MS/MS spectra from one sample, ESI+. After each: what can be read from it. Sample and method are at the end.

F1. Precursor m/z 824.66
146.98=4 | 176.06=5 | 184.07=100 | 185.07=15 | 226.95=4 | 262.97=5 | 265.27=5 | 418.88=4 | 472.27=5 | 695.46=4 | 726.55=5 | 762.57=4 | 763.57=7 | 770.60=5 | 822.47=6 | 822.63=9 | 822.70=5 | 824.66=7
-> A weak lead: PC O-40:4, C48H90NO7P, [M+H]+. Eluted at 8.8 min.

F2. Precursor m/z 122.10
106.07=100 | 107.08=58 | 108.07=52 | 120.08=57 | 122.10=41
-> Best ion formula, uncertain: C8H12N+. This scan alone may not settle the call. Eluted at 9.1 min.

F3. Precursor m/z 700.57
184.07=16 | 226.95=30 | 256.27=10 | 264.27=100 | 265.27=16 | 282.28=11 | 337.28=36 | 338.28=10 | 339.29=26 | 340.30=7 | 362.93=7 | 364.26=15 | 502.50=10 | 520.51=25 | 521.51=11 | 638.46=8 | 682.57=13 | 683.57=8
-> Likely formula C40H77NO8 ([M+H]+, ion C40H78NO8+). Eluted at 9.9 min.

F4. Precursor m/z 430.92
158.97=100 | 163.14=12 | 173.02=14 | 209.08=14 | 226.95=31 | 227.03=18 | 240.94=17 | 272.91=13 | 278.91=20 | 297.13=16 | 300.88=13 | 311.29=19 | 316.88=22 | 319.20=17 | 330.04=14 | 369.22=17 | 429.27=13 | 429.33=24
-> Likely inorganic or metal-containing ion. This scan alone may not settle the call. Eluted at 9.2 min.

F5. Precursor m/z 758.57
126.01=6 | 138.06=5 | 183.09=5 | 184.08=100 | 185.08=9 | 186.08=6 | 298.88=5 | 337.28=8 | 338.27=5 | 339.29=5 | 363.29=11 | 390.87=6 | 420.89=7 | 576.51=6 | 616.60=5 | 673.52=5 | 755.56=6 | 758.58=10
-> Best ion formula, uncertain: C42H81NO8P+. Eluted at 9.3 min.

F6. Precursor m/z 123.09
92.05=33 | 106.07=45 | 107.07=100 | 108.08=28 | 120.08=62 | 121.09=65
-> Best ion formula, uncertain: C7H11N2+. Eluted at 9.3 min.

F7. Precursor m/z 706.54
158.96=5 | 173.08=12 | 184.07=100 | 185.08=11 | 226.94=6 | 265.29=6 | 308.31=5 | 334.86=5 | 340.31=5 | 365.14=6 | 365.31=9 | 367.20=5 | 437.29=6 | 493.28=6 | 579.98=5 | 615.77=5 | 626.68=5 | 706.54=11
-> Best ion formula, uncertain: C38H77NO8P+. Eluted at 8.2 min.

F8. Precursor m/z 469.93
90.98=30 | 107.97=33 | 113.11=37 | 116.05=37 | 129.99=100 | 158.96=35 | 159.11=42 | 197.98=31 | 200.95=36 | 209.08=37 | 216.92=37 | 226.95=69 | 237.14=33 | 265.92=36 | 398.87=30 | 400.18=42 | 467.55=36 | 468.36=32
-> Likely inorganic or metal-containing ion. Eluted at 10.8 min.

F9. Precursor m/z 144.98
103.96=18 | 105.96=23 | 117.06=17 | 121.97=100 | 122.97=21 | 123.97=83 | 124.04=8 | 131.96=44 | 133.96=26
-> Likely inorganic or metal-containing ion. Eluted at 9.8 min.

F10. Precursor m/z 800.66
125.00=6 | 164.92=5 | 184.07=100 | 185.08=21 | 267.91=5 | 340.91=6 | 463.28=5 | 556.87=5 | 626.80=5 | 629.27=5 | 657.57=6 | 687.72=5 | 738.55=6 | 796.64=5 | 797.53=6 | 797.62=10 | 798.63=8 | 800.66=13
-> Best ion formula, uncertain: C46H91NO7P+. Eluted at 9.2 min.

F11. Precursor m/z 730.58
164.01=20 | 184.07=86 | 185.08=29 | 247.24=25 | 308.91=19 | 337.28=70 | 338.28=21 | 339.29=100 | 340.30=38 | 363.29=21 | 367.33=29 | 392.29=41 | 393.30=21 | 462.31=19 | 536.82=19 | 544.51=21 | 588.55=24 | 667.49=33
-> Best ion formula, uncertain: C41H81NO7P+. Eluted at 9.0 min.

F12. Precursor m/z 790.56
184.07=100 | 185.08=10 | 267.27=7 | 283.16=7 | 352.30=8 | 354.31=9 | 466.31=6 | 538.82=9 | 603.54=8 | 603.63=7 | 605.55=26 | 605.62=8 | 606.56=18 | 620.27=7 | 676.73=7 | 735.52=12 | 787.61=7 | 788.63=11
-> Best ion formula, uncertain: C42H81NO10P+. Eluted at 7.7 min.

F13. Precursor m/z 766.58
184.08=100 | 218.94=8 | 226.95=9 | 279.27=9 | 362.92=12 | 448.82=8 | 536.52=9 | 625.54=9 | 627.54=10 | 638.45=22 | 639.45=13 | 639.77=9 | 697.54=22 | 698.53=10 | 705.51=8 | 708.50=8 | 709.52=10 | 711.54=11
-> Best ion formula, uncertain: C44H81NO7P+. This scan alone may not settle the call. Eluted at 9.6 min.

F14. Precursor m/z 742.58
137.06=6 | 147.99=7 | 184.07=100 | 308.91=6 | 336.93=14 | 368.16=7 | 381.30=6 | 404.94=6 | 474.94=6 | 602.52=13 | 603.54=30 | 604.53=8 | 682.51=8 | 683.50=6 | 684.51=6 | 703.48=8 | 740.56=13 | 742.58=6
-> Likely the lipid PC O-34:3 (C42H80NO7P, [M+H]+). Eluted at 9.3 min.

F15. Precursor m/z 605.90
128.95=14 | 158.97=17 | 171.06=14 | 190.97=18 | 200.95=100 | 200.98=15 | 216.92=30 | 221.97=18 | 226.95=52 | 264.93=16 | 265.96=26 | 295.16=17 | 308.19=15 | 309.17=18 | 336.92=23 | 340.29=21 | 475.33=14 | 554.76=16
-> Likely inorganic or metal-containing ion. Eluted at 10.9 min.

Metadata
Species: Homo sapiens
Instrument: maXis
Preparation in this study: Sputum extracted sequentially with ethyl acetate then methanol, dried, redissolved in methanol. Bruker maXis qTOF, water/acetonitrile gradient with 0.1% formic acid, positive mode data-dependent MS/MS.
Sample: material: sputum; method: maXis qTOF, positive mode; clinical group: cystic fibrosis; extract: ethyl acetate then methanol
Study: 4y longitudinal
